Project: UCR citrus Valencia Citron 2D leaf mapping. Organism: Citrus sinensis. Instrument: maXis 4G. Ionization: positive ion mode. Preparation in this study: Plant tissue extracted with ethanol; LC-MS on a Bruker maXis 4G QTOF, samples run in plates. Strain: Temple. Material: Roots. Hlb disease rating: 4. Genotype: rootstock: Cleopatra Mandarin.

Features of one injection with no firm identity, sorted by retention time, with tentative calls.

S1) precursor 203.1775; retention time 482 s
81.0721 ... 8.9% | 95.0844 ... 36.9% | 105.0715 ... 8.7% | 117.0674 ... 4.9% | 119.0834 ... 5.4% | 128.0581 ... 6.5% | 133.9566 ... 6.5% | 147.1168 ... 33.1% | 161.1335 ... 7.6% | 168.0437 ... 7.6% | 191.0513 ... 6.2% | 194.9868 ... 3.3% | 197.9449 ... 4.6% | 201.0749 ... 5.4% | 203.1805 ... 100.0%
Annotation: C15H23+; most likely C15H24O as [M+H-H2O]+. No structure assigned. A better scan would help confirm this.
Peak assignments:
  203.1805 = C15H23+ precursor
  161.1335 = C12H17+ loss of C3H6
  147.1168 = C11H15+ loss of C4H8
  95.0844 = C7H11+

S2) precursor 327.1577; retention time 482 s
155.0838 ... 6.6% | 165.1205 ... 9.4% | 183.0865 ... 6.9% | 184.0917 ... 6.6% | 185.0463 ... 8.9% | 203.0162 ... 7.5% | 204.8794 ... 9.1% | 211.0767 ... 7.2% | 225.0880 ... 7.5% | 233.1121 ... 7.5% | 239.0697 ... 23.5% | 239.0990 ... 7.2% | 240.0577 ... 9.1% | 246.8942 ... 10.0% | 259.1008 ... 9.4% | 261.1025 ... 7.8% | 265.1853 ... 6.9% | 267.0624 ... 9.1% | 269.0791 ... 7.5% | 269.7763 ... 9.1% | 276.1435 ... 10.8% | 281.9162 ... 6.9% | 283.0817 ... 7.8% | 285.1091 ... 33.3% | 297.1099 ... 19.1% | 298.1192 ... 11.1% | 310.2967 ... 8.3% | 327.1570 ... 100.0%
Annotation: The ion is C20H23O4+. A better scan would help confirm this.

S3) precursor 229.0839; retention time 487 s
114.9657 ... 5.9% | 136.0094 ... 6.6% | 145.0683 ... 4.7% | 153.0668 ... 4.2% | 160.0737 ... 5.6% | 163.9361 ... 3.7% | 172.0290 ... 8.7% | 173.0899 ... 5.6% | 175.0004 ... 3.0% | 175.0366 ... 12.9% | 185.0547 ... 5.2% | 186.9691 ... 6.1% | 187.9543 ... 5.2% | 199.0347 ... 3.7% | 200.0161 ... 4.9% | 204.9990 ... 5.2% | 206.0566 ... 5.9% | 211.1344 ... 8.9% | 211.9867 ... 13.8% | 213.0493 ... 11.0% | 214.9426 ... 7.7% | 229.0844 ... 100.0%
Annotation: The ion is C14H13O3+. A better scan would help confirm this.

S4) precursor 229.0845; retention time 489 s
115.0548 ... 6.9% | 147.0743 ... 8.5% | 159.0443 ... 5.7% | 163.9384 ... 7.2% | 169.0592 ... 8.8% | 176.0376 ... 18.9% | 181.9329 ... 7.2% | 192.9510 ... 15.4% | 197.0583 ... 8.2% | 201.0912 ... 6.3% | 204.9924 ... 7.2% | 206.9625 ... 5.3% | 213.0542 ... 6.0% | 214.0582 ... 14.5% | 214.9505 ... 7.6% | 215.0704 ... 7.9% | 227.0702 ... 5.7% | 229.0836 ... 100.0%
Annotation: The ion is C14H13O3+. A better scan would help confirm this.

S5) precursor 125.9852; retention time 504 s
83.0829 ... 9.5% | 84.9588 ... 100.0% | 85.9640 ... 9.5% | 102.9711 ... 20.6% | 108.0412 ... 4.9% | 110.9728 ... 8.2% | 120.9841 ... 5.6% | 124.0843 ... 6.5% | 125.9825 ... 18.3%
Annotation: Probably not a sample metabolite as such: calcium adduct ion, CaC3H4NO2+.

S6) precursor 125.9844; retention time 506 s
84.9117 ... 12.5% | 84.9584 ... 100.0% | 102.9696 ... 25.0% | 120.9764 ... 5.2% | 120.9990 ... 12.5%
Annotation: Probably not a sample metabolite as such: calcium adduct ion, CaC3H4NO2+.

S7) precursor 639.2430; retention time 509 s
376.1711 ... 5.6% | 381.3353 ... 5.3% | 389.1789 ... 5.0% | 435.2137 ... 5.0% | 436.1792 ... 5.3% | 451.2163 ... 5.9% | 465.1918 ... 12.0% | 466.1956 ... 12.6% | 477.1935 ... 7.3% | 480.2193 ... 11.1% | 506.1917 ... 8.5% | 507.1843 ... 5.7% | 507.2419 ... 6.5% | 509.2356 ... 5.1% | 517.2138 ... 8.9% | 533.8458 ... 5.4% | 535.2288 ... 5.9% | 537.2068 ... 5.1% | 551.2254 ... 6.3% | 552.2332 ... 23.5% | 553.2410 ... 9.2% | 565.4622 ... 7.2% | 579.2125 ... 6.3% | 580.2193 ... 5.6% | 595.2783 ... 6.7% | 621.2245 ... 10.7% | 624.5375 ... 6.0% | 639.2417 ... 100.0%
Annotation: The ion is C35H35N4O8+. A better scan would help confirm this.

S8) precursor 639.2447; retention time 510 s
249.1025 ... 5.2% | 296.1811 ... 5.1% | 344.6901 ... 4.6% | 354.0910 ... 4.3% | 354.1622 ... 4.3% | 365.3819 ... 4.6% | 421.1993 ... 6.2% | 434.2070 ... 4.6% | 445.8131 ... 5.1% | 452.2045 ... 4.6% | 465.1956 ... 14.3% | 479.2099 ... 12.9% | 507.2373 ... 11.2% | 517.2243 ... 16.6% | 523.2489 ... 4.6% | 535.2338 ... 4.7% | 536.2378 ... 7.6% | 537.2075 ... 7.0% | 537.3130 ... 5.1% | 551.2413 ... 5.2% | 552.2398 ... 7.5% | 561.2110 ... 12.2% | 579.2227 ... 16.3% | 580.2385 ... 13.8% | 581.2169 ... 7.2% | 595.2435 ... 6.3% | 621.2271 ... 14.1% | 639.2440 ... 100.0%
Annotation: Tentative composition C35H35N4O8+.
Peak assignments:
  639.2440 = C35H35N4O8+ precursor
  580.2385 = C34H34N3O6+ loss of CHNO2
  579.2227 = C33H31N4O6+ loss of C2H4O2
  561.2110 = C33H29N4O5+ loss of C2H6O3
  552.2398 = C34H34NO6+ loss of CHN3O2
  354.1622 = C23H20N3O+
  249.1025 = C16H13N2O+

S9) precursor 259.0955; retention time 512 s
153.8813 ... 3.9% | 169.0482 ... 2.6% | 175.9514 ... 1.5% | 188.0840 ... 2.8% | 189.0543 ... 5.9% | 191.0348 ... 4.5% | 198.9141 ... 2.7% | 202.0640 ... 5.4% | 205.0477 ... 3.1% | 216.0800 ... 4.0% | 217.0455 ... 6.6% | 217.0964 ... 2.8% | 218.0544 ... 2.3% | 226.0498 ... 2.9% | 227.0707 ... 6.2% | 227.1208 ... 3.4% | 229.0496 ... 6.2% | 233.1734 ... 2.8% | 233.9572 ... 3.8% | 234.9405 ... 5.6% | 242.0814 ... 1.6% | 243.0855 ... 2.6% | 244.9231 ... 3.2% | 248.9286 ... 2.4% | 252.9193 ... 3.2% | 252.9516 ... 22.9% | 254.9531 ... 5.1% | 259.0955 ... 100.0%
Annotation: The ion is C15H15O4+. A better scan would help confirm this.

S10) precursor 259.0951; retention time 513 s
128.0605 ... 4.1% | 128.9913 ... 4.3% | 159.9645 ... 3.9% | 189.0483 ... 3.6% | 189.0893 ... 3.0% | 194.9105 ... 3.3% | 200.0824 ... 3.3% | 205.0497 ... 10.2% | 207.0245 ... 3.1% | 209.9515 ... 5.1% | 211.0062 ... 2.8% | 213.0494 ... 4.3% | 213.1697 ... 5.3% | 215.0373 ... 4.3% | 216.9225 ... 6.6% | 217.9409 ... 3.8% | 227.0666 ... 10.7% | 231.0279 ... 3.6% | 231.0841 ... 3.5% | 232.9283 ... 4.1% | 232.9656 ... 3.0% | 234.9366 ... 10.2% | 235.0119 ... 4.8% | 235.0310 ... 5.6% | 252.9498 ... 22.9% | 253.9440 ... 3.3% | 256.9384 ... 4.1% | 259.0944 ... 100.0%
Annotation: The ion is C15H15O4+. A better scan would help confirm this.

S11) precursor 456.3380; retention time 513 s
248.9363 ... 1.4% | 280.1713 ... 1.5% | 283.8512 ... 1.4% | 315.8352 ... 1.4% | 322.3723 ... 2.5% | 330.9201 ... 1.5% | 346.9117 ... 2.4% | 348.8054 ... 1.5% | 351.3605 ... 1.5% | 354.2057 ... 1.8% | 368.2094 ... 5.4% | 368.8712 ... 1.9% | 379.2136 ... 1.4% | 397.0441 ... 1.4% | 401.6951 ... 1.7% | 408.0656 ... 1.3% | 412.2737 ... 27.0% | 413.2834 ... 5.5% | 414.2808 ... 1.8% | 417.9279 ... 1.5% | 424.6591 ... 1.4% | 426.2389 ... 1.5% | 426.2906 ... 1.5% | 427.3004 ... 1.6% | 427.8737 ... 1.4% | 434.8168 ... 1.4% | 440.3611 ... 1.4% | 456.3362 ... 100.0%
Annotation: Likely ethyl violet, CCN(CC)c1ccc(C(=C2C=CC(=[N+](CC)CC)C=C2)c2ccc(N(CC)CC)cc2)cc1 (C31H42N3, [M]+).
Peak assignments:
  456.3362 = C31H42N3+ precursor
  426.2906 = C29H36N3+ loss of C2H6
  412.2737 = C28H34N3+ loss of C3H8
Possible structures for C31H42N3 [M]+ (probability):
  ethyl violet, CCN(CC)c1ccc(C(=C2C=CC(=[N+](CC)CC)C=C2)c2ccc(N(CC)CC)cc2)cc1 (83%)
  none of these (17%)

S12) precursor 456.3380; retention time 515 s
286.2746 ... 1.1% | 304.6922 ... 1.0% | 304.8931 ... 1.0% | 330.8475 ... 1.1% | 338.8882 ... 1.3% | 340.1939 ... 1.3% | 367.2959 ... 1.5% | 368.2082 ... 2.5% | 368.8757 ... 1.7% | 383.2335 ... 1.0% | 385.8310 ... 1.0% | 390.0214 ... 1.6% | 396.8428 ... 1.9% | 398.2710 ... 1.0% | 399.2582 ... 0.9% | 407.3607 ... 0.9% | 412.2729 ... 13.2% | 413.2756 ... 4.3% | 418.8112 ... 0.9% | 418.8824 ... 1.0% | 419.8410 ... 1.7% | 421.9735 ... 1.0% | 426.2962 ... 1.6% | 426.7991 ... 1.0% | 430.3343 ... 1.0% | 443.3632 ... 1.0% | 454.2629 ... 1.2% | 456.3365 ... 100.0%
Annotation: C31H42N3+; most likely C31H42N3 as [M]+. No structure assigned.

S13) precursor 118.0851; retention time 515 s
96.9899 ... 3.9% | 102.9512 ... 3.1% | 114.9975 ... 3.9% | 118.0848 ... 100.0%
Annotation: Tentative composition C5H12NO2+. A better scan would help confirm this.

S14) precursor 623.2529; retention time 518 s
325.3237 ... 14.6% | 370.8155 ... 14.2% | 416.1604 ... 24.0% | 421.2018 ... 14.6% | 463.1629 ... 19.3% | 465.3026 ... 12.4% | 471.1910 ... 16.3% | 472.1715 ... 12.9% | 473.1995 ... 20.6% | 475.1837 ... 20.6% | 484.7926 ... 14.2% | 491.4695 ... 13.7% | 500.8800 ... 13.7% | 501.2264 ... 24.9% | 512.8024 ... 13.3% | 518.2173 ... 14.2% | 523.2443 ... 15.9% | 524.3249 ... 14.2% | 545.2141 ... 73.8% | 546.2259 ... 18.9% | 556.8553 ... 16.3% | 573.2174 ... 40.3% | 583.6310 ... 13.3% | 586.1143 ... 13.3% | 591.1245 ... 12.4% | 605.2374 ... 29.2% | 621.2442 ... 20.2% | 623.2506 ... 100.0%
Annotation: Tentative composition C35H35N4O7+. A better scan would help confirm this.
Peak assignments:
  623.2506 = C35H35N4O7+ precursor
  605.2374 = C35H33N4O6+ loss of H2O
  573.2174 = C34H29N4O5+ loss of CH6O2
  518.2173 = C30H32NO7+
  472.1715 = C28H26NO6+

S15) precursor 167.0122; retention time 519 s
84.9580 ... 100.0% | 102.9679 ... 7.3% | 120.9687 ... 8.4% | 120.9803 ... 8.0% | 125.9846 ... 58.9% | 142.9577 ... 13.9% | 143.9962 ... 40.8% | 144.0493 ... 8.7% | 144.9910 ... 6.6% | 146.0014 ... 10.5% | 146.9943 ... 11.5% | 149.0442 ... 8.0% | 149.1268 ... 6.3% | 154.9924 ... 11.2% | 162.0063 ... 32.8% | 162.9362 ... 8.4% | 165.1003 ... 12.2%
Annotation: Reads as inorganic or metal-containing ion.

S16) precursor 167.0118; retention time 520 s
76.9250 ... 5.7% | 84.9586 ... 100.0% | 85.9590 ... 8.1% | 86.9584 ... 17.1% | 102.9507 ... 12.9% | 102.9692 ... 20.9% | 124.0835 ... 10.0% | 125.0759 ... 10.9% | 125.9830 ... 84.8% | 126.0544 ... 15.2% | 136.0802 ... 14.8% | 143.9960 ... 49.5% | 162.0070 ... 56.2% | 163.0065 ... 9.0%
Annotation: Probably not a sample metabolite as such: calcium adduct ion, CaC5H7N2O2+. A better scan would help confirm this.

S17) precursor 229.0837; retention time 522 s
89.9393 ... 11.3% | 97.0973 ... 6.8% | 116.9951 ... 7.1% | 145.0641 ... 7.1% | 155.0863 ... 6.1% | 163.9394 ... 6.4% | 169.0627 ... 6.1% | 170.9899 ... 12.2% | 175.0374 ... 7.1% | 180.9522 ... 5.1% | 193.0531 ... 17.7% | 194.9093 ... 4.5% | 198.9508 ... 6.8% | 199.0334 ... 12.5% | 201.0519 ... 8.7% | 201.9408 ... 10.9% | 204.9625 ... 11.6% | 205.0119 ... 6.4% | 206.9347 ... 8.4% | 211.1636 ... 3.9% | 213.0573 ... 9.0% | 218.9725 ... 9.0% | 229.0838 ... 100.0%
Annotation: The ion is C14H13O3+. A better scan would help confirm this.

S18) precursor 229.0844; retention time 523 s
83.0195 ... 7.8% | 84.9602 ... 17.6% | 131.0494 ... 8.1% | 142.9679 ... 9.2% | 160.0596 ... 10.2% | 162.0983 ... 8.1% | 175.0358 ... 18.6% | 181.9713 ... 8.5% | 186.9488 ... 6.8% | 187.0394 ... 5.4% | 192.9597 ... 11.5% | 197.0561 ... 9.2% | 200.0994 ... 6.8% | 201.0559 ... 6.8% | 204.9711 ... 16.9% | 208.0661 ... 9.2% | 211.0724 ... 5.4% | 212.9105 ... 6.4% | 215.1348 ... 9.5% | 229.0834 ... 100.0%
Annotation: The ion is C14H13O3+. A better scan would help confirm this.

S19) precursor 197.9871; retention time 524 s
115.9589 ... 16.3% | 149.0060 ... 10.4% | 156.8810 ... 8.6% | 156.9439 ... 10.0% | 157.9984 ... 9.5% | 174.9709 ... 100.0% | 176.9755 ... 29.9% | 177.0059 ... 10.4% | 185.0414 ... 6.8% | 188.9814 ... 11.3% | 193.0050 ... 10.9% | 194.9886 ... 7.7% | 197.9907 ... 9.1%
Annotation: Reads as inorganic or metal-containing ion. A better scan would help confirm this.
